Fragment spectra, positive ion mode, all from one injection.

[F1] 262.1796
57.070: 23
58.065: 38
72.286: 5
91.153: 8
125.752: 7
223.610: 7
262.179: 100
Composition C16H24NO2+; not identified further. This scan alone may not settle the call. Estimated probability 0.92. Elutes at 516 s.
Fragment ions: m/z 262.179 C16H24NO2+ precursor; m/z 58.065 C3H8N+; m/z 57.070 C4H9+

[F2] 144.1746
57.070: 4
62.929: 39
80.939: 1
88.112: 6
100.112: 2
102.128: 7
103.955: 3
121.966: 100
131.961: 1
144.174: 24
Tentative composition C9H22N+. Some main peaks are unassigned, so the spectrum may be mixed. Elutes at 515 s.

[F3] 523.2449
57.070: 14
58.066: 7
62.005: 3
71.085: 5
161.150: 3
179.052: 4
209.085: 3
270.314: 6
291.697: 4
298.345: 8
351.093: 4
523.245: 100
Small ions: 71.085 C5H11+, 58.066 C3H8N+, 57.070 C4H9+. Elutes at 514 s.

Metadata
Organism or sample type: Mus musculus
Instrument: Q Exactive
Run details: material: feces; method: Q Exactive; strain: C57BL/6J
Study: Hyperglycemic Gut Antibiotic Resilience
